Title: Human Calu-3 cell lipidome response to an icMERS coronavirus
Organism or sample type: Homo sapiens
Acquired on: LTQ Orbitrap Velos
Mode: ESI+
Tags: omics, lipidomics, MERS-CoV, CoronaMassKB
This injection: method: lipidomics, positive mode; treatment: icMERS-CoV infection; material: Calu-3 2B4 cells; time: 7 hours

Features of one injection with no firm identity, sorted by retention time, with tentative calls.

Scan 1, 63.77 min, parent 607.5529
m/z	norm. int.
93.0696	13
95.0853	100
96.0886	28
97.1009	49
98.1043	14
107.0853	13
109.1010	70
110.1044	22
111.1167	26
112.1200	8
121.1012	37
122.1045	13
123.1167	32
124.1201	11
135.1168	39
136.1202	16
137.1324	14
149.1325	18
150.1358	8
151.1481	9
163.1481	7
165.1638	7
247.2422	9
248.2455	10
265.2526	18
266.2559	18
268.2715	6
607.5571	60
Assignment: Low-mass fragments fit 165.1638 C12H21+, 163.1481 C12H19+, 151.1481 C11H19+, 149.1325 C11H17+, 137.1324 C10H17+, 135.1168 C10H15+, 123.1167 C9H15+, 121.1012 C9H13+, 111.1167 C8H15+, 109.1010 C8H13+, 107.0853 C8H11+, 97.1009 C7H13+, 95.0853 C7H11+, 93.0696 C7H9+. Candidate ion formulas, none certain: C41H71N2O+, score 0.18.

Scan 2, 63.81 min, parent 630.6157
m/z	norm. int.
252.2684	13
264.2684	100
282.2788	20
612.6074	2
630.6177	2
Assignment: Tentatively the lipid Cer 42:2;O2 (C42H81NO3, [M+H-H2O]+). Confidence 0.67.
Annotated peaks: 252.2684 C17H34N+; 264.2684 C18H34N+; 282.2788 C18H36NO+; 630.6177 precursor

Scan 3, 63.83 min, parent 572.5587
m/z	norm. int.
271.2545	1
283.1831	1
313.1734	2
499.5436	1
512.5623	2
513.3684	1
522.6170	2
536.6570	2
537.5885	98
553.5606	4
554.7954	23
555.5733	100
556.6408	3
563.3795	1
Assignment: Reads as inorganic or metal-containing ion. Confidence 0.65.

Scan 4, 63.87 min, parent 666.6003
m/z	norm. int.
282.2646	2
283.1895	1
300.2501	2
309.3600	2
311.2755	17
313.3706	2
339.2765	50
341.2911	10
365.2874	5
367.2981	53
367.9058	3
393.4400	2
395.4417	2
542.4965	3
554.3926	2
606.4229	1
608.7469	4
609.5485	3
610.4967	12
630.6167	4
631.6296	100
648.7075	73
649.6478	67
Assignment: Best ion formula, uncertain: C41H80NO5+. This scan alone may not settle the call. Much of the strong signal is not assigned to this ion.

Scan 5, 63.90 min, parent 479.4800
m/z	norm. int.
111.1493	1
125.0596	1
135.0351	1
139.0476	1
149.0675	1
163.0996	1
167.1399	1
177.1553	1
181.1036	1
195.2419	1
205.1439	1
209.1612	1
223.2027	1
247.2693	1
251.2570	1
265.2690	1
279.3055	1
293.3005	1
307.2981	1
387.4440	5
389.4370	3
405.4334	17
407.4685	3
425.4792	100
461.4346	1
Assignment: Best ion formula, uncertain: C32H63O2+. This scan alone may not settle the call. Much of the strong signal is not assigned to this ion.

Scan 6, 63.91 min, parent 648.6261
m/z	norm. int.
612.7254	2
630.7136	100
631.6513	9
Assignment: Best ion formula, uncertain: C42H82NO3+. Much of the strong signal is not assigned to this ion.

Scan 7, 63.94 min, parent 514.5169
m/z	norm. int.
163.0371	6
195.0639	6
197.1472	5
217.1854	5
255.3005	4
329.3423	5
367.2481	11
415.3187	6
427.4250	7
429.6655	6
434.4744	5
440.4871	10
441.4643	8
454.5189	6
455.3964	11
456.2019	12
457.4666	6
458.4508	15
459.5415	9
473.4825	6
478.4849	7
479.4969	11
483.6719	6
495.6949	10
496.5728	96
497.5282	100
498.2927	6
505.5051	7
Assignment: Best ion formula, uncertain: C32H68NO3+. This scan alone may not settle the call.

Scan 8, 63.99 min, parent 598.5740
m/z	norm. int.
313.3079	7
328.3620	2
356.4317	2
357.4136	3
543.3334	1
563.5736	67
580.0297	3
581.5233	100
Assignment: Best ion formula, uncertain: C37H76NO4+. Much of the strong signal is not assigned to this ion.

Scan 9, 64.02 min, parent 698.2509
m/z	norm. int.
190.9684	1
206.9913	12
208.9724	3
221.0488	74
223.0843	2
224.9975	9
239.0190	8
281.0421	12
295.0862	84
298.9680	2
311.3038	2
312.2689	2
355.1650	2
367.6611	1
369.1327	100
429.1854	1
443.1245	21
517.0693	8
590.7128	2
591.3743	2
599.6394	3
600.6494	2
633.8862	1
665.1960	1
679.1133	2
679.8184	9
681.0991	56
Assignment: Reads as siloxane background ion. This scan alone may not settle the call. Confidence 0.93.

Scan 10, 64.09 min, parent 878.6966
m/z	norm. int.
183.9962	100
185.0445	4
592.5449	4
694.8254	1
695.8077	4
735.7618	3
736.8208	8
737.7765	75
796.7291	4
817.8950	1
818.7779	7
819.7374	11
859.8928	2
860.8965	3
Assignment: Best ion formula, uncertain: C52H97NO7P+. This ion alone may not settle the call.

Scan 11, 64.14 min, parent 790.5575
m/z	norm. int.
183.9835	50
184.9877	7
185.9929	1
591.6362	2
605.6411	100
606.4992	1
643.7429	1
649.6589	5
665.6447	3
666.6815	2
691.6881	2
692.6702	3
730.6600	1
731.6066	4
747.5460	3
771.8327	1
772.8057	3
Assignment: Ion formula C42H81NO10P+; adduct and structure open. This scan alone may not settle the call.

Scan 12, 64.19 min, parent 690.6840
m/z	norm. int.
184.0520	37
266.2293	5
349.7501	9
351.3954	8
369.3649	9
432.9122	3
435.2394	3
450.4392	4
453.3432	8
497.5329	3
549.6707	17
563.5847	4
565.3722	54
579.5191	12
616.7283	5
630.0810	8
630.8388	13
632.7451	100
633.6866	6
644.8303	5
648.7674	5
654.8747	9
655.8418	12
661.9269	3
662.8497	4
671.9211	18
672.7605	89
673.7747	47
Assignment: Reads as inorganic or metal-containing ion. Confidence 0.65.

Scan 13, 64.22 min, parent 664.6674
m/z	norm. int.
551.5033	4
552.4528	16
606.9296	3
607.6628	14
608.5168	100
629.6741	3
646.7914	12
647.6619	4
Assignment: Reads as inorganic or metal-containing ion. This scan alone may not settle the call. Confidence 0.78.

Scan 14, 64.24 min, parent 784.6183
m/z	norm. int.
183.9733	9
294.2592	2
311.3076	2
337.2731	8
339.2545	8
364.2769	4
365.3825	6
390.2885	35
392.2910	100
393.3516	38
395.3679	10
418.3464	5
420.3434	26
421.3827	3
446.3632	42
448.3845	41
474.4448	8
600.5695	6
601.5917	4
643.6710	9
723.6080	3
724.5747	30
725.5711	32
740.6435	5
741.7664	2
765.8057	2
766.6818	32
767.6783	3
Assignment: Probably PE 40:1, C45H88NO8P, as [M+H-H2O]+. Confidence 0.74.
Annotated peaks: 337.2731 C21H37O3+; 392.2910 C20H43NO4P+; 393.3516 C29H45+; 395.3679 C29H47+; 418.3464 C30H44N+; 446.3632 C28H48NO3+; 600.5695 C40H74NO2+; 601.5917 C41H77O2+; 724.5747 C43H81O6P+•; 725.5711 C42H80NO6P+•

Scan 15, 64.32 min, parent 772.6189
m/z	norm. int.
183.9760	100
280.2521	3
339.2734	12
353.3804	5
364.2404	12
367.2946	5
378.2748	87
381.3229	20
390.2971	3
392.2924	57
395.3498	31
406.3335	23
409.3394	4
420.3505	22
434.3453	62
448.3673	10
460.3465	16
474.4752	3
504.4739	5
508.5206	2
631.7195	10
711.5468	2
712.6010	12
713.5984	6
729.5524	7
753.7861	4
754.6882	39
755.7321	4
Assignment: Best ion formula, uncertain: C44H87NO7P+.
Annotated peaks: 378.2748 C23H38O4+•; 392.2924 C20H43NO4P+; 712.6010 C42H83NO5P+ loss of C2H4O2

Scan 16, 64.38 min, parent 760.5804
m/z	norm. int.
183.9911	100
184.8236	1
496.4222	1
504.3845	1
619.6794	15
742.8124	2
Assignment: Best ion formula, uncertain: C42H83NO8P+. Confidence 0.53.
Annotated peaks: 183.9911 C7H5O4P+•

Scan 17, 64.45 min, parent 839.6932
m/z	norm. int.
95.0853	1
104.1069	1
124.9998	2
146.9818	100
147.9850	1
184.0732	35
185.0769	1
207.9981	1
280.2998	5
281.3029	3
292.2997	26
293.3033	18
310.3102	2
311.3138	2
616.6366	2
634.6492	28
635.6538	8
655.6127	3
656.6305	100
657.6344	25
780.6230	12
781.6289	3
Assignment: Likely formula C47H97N2O6P ([M+Na]+, ion C47H97N2NaO6P+). Likely class: Sphingolipids. Confidence 0.73.
Annotated peaks: 146.9818 C2H5NaO4P+; 280.2998 C19H38N+; 292.2997 C20H38N+; 634.6492 C42H84NO2+; 656.6305 C42H83NNaO2+; 780.6230 C44H88NNaO6P+ loss of C3H9N

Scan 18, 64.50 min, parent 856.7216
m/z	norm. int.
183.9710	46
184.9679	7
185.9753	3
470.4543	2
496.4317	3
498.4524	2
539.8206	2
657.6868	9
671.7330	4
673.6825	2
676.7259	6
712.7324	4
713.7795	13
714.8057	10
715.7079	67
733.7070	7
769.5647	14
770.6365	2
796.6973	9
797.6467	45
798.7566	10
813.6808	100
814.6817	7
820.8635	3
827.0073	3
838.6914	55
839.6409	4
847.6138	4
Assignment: Best ion formula, uncertain: C50H98NO9+. This scan alone may not settle the call. Confidence 0.70.
Annotated peaks: 733.7070 C48H93O4+; 797.6467 C47H89O9+ loss of C3H9N; 813.6808 C48H93O9+ loss of C2H5N; 838.6914 C50H94O9+•

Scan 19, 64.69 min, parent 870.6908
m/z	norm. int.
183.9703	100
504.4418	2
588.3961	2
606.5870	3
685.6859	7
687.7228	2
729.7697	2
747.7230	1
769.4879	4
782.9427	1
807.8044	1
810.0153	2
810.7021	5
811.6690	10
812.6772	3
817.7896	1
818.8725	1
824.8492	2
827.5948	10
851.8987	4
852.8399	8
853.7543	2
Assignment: Best ion formula, uncertain: C50H97NO8P+. Much of the strong signal is not assigned to this ion.
